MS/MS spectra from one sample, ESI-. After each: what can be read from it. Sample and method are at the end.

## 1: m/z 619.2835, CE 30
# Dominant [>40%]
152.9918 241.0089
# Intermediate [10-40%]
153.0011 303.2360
The ion is C29H48O12P-. Elutes at 3.7 min.

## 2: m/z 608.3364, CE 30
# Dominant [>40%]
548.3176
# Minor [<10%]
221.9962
Tentative composition C32H51NO8P-. This ion alone may not settle the call. Elutes at 3.2 min.
Fragment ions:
- 548.3176 = C30H47NO6P- loss of C2H4O2

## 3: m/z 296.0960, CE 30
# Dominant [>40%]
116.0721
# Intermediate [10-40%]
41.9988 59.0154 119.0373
Tentative composition C14H18NO4S-. Elutes at 4.9 min.
Fragment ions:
- 116.0721 = C5H10NO2-
- 59.0154 = C2H3O2-
- 41.9988 = CNO-

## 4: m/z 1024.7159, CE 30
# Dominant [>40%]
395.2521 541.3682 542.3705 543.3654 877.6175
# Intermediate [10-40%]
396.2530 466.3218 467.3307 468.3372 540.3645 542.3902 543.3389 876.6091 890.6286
Tentative composition C53H102NO17-. Much of the strong signal is not assigned to this ion. Elutes at 3.2 min.

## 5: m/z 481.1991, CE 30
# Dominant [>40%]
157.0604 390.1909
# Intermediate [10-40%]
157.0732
Tentative composition C25H34ClO7-. This ion alone may not settle the call. Much of the strong signal is not assigned to this ion. The spectrum may be mixed. Elutes at 5.8 min.

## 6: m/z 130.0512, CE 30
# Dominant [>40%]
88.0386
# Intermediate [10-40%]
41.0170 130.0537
Ion C5H8NO3-, likely [M-H]- of C5H9NO3; structure open. A better scan would help confirm this. Elutes at 5.7 min.
Fragment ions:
- 88.0386 = C3H6NO2- loss of C2H2O
Possible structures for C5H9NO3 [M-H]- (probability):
- N-acetylalanine, CC(=O)NC(C)C(=O)O (0.34)
- 2-(1-hydroxyethenylamino)propanoic acid, C=C(O)NC(C)C(=O)O (0.17)
- N-Acetyl-beta-alanine, CC(=O)NCCC(=O)O (0.15)
- not listed (0.34)

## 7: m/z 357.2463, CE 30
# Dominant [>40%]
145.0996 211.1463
Tentatively leucylvalyllysine, CC(C)CC(N)C(=O)NC(C(=O)NC(CCCCN)C(=O)O)C(C)C or a related isomer (C17H34N4O4, [M-H]-). A better scan would help confirm this. The spectrum may be mixed. Elutes at 5.2 min.
Fragment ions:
- 211.1463 = C11H19N2O2-
- 145.0996 = C6H13N2O2-
Possible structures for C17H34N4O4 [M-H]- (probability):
- VLK, CC(C)CC(NC(=O)C(N)C(C)C)C(=O)NC(CCCCN)C(=O)O (0.21)
- leucylvalyllysine, CC(C)CC(N)C(=O)NC(C(=O)NC(CCCCN)C(=O)O)C(C)C (0.07)
- not listed (0.72)

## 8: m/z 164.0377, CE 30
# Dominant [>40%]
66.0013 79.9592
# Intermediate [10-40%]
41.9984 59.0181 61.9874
Tentative composition C5H10NO3S-. Elutes at 5.0 min.
Fragment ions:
- 41.9984 = CNO-

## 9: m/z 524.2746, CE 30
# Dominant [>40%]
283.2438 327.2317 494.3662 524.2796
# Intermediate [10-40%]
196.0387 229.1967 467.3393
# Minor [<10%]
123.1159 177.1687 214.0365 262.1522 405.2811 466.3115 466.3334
Tentative composition C27H43NO7P-. Elutes at 3.1 min.
Fragment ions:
- 524.2796 = C27H43NO7P- precursor
- 283.2438 = C21H31-
- 229.1967 = C17H25-

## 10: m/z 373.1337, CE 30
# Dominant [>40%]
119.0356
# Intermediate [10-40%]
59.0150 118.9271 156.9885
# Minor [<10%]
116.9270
Tentative composition C13H25O12-. This ion alone may not settle the call. Elutes at 4.9 min.
Fragment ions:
- 119.0356 = C4H7O4-
- 59.0150 = C2H3O2-

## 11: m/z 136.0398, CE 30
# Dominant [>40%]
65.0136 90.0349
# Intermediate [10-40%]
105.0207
Tentative composition C7H6NO2-. Elutes at 3.5 min.
Fragment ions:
- 90.0349 = C6H4N- loss of CH2O2

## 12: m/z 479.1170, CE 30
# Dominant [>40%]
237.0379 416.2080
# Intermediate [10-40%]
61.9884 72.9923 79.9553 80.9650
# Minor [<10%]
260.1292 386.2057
Tentative composition C20H22F3O10-. This ion alone may not settle the call. Elutes at 5.2 min.

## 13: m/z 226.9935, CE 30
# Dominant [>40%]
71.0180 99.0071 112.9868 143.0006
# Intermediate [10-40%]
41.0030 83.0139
Tentative composition C6H8ClO7-. Elutes at 3.2 min.
Fragment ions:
- 112.9868 = C4HO4-
- 99.0071 = C4H3O3-
- 83.0139 = C4H3O2-
- 41.0030 = C2HO-
Possible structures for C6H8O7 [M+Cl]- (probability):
- 5-[(1S)-1,2-dihydroxyethyl]-3,4,5-trihydroxyfuran-2-one, O=C1OC(O)(C(O)CO)C(O)=C1O (0.09)
- O=C1OC(C(O)CO)C(O)=C1OO (0.06)
- not listed (0.85)

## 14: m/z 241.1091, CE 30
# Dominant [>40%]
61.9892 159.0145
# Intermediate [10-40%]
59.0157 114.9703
Tentative composition C12H17O5-. A better scan would help confirm this. Much of the strong signal is not assigned to this ion. The spectrum may be mixed. Elutes at 3.7 min.

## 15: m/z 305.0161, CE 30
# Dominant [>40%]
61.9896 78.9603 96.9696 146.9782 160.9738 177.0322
Tentative composition C9H10N2O8P-. A better scan would help confirm this. Elutes at 5.2 min.
Fragment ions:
- 96.9696 = H2O4P-
- 78.9603 = O3P-

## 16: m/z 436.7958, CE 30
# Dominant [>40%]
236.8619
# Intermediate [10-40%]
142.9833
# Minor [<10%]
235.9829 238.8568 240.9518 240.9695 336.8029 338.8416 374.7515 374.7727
Likely inorganic or metal-containing ion. Elutes at 5.4 min.

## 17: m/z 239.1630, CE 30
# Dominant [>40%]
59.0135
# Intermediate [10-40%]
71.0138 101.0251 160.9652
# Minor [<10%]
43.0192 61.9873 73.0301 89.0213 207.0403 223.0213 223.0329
Tentative composition C14H23O3-. The spectrum may be mixed. Elutes at 3.3 min.
Fragment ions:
- 101.0251 = C4H5O3-
- 71.0138 = C3H3O2-
- 59.0135 = C2H3O2-

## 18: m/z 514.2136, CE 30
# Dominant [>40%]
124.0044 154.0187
Tentative composition C19H31F3N5O8-. This ion alone may not settle the call. Elutes at 4.7 min.

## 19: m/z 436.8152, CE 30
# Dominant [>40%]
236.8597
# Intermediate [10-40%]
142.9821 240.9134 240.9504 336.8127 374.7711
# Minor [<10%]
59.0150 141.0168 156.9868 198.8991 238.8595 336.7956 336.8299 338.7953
Likely inorganic or metal-containing ion. Elutes at 5.4 min.

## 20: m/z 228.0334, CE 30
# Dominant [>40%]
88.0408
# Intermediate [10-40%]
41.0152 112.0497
Tentative composition C9H10NO4S-. Elutes at 5.6 min.
Fragment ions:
- 88.0408 = C3H6NO2-

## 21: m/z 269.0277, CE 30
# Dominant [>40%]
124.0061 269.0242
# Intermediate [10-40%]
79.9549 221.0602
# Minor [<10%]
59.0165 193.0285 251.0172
Tentative composition C7H13N2O5S2-. Elutes at 4.5 min.
Fragment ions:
- 269.0242 = C7H13N2O5S2- precursor
- 251.0172 = C7H11N2O4S2- loss of H2O
- 221.0602 = C7H13N2O4S- loss of OS
- 193.0285 = C5H9N2O4S- loss of C2H4OS
- 124.0061 = C2H6NO3S-
Possible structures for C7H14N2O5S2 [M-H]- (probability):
- O=C(NCCS(=O)(=O)O)C1CS(=O)CCN1 (in silico) (0.12)
- not listed (0.88)

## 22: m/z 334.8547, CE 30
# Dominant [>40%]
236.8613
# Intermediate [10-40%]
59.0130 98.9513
Likely inorganic or metal-containing ion. Elutes at 5.4 min.

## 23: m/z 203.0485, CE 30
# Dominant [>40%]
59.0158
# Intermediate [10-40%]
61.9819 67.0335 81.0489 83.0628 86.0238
Tentative composition C7H11N2O3S-. This ion alone may not settle the call. The spectrum may be mixed. Elutes at 5.7 min.
Fragment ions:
- 86.0238 = C3H4NO2-
- 83.0628 = C4H7N2-
- 59.0158 = C2H3O2-

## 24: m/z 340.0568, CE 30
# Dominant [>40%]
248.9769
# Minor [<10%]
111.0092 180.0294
Tentative composition C11H15N3NaO6S-. This ion alone may not settle the call. Much of the strong signal is not assigned to this ion. The spectrum may be mixed. Elutes at 5.2 min.

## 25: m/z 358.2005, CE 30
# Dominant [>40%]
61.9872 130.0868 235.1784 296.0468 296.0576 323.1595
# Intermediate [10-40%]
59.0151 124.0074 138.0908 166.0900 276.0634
The ion is C16H28N3O6-. A better scan would help confirm this. Elutes at 4.9 min.
Fragment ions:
- 323.1595 = C16H23N2O5- loss of H2O + NH3
- 138.0908 = C8H12NO-
- 130.0868 = C6H12NO2-
- 59.0151 = C2H3O2-

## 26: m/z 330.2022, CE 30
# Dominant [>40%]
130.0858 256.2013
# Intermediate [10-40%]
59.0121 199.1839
Tentative composition C15H28N3O5-. Elutes at 3.3 min.
Fragment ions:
- 256.2013 = C13H26N3O2- loss of C2H2O3
- 199.1839 = C11H23N2O-
- 130.0858 = C6H12NO2-
Possible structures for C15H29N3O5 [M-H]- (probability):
- Ser-Leu-Leu, CC(C)CC(NC(=O)C(CC(C)C)NC(=O)C(N)CO)C(=O)O (0.28)
- Ile-Ser-Ile, CCC(C)C(N)C(=O)NC(CO)C(=O)NC(C(=O)O)C(C)CC (0.04)
- not listed (0.68)

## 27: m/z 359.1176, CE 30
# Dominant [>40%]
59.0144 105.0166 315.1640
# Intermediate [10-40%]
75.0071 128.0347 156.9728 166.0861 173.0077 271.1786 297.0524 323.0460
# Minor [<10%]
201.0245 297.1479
The ion is C12H23O12-. This ion alone may not settle the call. Much of the strong signal is not assigned to this ion. The spectrum may be mixed. Elutes at 4.9 min.

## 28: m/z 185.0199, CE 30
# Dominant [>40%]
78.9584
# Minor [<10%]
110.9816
Tentative composition C7H7N2O2S-. What was isolated is the M+2 isotope of that ion. Elutes at 4.7 min.

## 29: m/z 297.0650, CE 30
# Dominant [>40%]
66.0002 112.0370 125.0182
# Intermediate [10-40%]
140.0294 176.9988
Tentative composition C13H14ClN2O4-. Elutes at 4.2 min.
Fragment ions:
- 125.0182 = C7H6Cl-
- 66.0002 = C3NO-

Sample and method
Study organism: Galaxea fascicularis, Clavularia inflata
Instrument: ABI Sciex 6600 TripleTOF
Time: 72 h
Method: HILIC, negative mode
Treatment: heat stress (33 °C)
Material: whole coral holobiont
Run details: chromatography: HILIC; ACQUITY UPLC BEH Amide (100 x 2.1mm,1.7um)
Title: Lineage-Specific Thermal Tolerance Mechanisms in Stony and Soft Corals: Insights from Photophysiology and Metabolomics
